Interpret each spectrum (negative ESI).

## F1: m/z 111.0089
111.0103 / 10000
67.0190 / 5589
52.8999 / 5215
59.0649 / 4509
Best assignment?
The ion is C5H3O3-. May be an in-source fragment. The spectrum may be mixed. It comes off at 5.1 min. Energy setting: 30.

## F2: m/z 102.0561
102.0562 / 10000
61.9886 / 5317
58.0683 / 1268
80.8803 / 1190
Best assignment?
Best ion formula, uncertain: C4H8NO2-. It comes off at 5.1 min. Energy setting: 50.

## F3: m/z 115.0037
71.0141 / 10000 "C3H3O2- (loss of CO2)"
115.0037 / 4586 "C4H3O4- precursor"
86.9816 / 3417
Identity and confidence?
The ion is C4H3O4-. This scan alone may not settle the call. Confidence 0.98. The spectrum may be mixed. It comes off at 5.1 min. Energy setting: 10.

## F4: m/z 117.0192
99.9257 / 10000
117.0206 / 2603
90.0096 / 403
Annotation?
The ion is C4H5O4-. The spectrum may be mixed. It comes off at 5.2 min. Energy setting: 50.

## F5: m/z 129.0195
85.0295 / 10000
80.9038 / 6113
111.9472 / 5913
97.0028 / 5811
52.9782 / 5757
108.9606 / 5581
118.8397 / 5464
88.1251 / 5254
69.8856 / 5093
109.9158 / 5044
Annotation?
The ion is C5H5O4-. This scan alone may not settle the call. Some main peaks are unassigned, so the spectrum may be mixed. The spectrum may be mixed. It comes off at 5.2 min. Energy setting: 50.

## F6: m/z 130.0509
130.0512 / 10000 "C5H8NO3- precursor"
88.0401 / 5385 "C3H6NO2- (loss of C2H2O)"
59.0730 / 5325
What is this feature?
The ion is C5H8NO3-. This scan alone may not settle the call. Confidence 0.98. The spectrum may be mixed. It comes off at 5.2 min. Energy setting: 40.

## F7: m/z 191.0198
111.0092 / 10000 "C5H3O3- (loss of CH4O4)"
87.0089 / 7676 "C3H3O3-"
85.0296 / 4272 "C4H5O2-"
149.1113 / 3188
Identity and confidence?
[M-H]- of C6H8O7; probably Citric acid, O=C(O)CC(O)(CC(=O)O)C(=O)O or a near isomer. Confidence 0.83. It comes off at 5.2 min. Energy setting: 30.
Possible structures for C6H8O7 [M-H]- (probability): Citric acid, O=C(O)CC(O)(CC(=O)O)C(=O)O: 48%; 2-(dioxiran-3-ylmethyl)-2-hydroxybutanedioic acid, O=C(O)CC(O)(CC1OO1)C(=O)O: 7%; Glucaro-1,4-lactone, O=C1OC(C(O)C(=O)O)C(O)C1O: 3%; something else: 42%

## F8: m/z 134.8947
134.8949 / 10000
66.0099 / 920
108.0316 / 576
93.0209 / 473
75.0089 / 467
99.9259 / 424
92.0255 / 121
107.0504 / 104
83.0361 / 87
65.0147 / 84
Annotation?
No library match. No formula scored well. It comes off at 5.2 min. Energy setting: 40.

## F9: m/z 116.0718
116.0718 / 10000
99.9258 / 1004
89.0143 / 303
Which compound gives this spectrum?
Best ion formula, uncertain: C5H10NO2-. It comes off at 5.2 min. Energy setting: 30.

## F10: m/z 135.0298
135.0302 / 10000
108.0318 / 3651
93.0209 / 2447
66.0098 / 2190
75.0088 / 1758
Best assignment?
The ion is C4H7O5-. The spectrum may be mixed. It comes off at 5.2 min. Energy setting: 10.

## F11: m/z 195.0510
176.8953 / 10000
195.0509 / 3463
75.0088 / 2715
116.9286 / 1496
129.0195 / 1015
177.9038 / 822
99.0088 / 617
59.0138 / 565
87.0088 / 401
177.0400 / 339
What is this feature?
Best ion formula, uncertain: C6H11O7-. The spectrum may be mixed. It comes off at 5.2 min. Energy setting: 30.

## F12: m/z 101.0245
101.0244 / 10000 "C4H5O3- precursor"
59.0138 / 8225 "C2H3O2- (loss of C2H2O)"
73.0295 / 7961 "C3H5O2- (loss of CO)"
What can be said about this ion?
The ion is C4H5O3-. This scan alone may not settle the call. Confidence 0.98. The spectrum may be mixed. It comes off at 5.2 min. Energy setting: 40.

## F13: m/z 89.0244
89.0245 / 10000 "C3H5O3- precursor"
59.0141 / 248 "C2H3O2- (loss of CH2O)"
71.0137 / 163 "C3H3O2- (loss of H2O)"
83.1065 / 152
What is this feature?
Likely formula C3H6O3 ([M-H]-, ion C3H5O3-). Confidence 0.89. It comes off at 5.2 min. Energy setting: 30.
Possible structures for C3H6O3 [M-H]- (probability): cyclopropane-1,1,2-triol, OC1CC1(O)O: 30%; 2-(hydroxymethyl)oxiran-2-ol, OCC1(O)CO1: 13%; 3-hydroxypropionic acid, O=C(O)CCO: 10%; Dihydroxyacetone, O=C(CO)CO: 9%; something else: 38%

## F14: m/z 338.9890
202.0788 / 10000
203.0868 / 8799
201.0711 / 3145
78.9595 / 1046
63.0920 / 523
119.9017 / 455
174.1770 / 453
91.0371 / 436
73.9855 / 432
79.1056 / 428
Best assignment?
Best ion formula, uncertain: C6H13O12P2-. Some main peaks are unassigned, so the spectrum may be mixed. It comes off at 5.2 min. Energy setting: 50.

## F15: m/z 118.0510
74.0248 / 10000 "C2H4NO2- glycinate"
118.0510 / 5748 "C4H8NO3- precursor"
72.0091 / 978 "C2H2NO2- (loss of C2H6O)"
90.0098 / 768
100.9259 / 679
81.0977 / 458
65.0023 / 364
86.0934 / 355
55.0506 / 327
What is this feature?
Likely threonine, CC(O)C(N)C(=O)O (C4H9NO3, [M-H]-). Confidence 0.78. It comes off at 5.2 min. Energy setting: 25.
Possible structures for C4H9NO3 [M-H]- (probability): threonine, CC(O)C(N)C(=O)O: 78%; 1-amino-1,3-dihydroxybutan-2-one, CC(O)C(=O)C(N)O: 4%; something else: 18%

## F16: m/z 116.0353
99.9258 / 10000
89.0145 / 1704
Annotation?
Best ion formula, uncertain: C4H6NO3-. The spectrum may be mixed. It comes off at 5.2 min. Energy setting: 40.

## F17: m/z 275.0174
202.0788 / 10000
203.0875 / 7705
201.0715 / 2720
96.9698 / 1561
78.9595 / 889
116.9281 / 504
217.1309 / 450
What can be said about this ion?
The ion is C6H12O10P-. Some main peaks are unassigned, so the spectrum may be mixed. It comes off at 5.2 min. Energy setting: 30.

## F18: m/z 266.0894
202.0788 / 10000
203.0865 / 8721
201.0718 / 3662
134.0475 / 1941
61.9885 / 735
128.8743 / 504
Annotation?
Best ion formula, uncertain: C10H12N5O4-. Some main peaks are unassigned, so the spectrum may be mixed. It comes off at 5.2 min. Energy setting: 50.

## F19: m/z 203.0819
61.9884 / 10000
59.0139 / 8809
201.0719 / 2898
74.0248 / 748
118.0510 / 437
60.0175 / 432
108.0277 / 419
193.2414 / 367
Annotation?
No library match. No formula scored well. Low-mass fragments fit 74.0248 C2H4NO2-, 59.0139 C2H3O2-. The spectrum may be mixed. It comes off at 5.2 min. Energy setting: 60.

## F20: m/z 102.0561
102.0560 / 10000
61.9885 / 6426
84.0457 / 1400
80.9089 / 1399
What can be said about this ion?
The ion is C4H8NO2-. It comes off at 5.2 min. Energy setting: 50.

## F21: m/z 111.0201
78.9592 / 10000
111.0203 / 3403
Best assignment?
The ion is C4H3N2O2-. This scan alone may not settle the call. Some main peaks are unassigned, so the spectrum may be mixed. The spectrum may be mixed. It comes off at 5.2 min. Energy setting: 30.

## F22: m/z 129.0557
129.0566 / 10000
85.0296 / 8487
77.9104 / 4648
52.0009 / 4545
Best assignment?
The ion is C6H9O3-. The spectrum may be mixed. It comes off at 5.2 min. Energy setting: 30.

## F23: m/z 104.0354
74.0250 / 10000 "C2H4NO2- (loss of CH2O)"
104.0353 / 3440 "C3H6NO3- precursor"
56.9753 / 1882
What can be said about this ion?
Likely formula C3H7NO3 ([M-H]-, ion C3H6NO3-). This scan alone may not settle the call. Confidence 0.91. It comes off at 5.3 min. Energy setting: 50.
Possible structures for C3H7NO3 [M-H]- (probability): SERINE, NC(CO)C(=O)O: 13%; something else: 87%

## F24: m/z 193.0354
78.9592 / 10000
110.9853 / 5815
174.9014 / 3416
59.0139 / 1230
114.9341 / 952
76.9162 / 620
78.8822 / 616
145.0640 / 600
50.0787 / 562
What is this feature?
Best ion formula, uncertain: C6H9O7-. Some main peaks are unassigned, so the spectrum may be mixed. The spectrum may be mixed. It comes off at 5.3 min. Energy setting: 40.

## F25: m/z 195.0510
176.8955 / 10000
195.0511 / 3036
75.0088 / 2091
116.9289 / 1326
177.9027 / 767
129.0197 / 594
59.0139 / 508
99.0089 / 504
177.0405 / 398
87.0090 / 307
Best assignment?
Best ion formula, uncertain: C6H11O7-. The spectrum may be mixed. It comes off at 5.3 min. Energy setting: 30.

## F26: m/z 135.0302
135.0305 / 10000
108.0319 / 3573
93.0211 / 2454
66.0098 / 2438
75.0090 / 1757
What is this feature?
The ion is C4H7O5-. The spectrum may be mixed. It comes off at 5.3 min. Energy setting: 10.

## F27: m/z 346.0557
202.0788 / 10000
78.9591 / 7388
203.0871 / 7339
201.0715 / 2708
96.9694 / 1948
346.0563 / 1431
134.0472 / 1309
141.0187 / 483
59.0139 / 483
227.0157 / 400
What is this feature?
Best ion formula, uncertain: C10H13N5O7P-. Some main peaks are unassigned, so the spectrum may be mixed. It comes off at 5.3 min. Energy setting: 50.

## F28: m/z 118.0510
74.0248 / 10000 "C2H4NO2- glycinate"
118.0511 / 4509 "C4H8NO3- precursor"
90.0100 / 1315
72.0091 / 565 "C2H2NO2- (loss of C2H6O)"
Which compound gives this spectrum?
Likely threonine, CC(O)C(N)C(=O)O (C4H9NO3, [M-H]-). Likely class: Carboxylic acids and derivatives. Confidence 0.79. It comes off at 5.3 min. Energy setting: 25.
Possible structures for C4H9NO3 [M-H]- (probability): threonine, CC(O)C(N)C(=O)O: 79%; 1-amino-1,3-dihydroxybutan-2-one, CC(O)C(=O)C(N)O: 4%; something else: 17%

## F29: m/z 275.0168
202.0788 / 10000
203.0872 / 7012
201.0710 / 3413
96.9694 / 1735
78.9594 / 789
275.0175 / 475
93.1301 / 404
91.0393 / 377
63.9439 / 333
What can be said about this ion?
The ion is C6H12O10P-. Some main peaks are unassigned, so the spectrum may be mixed. It comes off at 5.3 min. Energy setting: 30.

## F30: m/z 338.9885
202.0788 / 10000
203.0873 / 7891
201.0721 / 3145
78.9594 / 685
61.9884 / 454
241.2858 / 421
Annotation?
Best ion formula, uncertain: C6H13O12P2-. Some main peaks are unassigned, so the spectrum may be mixed. It comes off at 5.3 min. Energy setting: 50.

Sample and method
Mass spectrometer: Thermo Orbitrap Exploris 120
Preparation in this study: Cells extracted with cold 80% methanol, sonicated, dried and reconstituted. HILIC (Z-HILIC) LC with Orbitrap Exploris 120, negative ESI, full scan m/z 70-1050 at 120000 resolution, data-dependent MS2.
Run type: pooled QC
Run details: material: Tumor cells; chromatography: HILIC; Atlantis Premier BEH Z-HILIC Column (2.1 × 100 mm, 1.7 μm)
Project: Metabolic Flux Analysis of Glycolysis and the Pentose Phosphate Pathway Using U-¹³C-Glucose Stable Isotope Tracing in Wild-type and sgTIGAR HT-29 Cl.16E Cells
Repository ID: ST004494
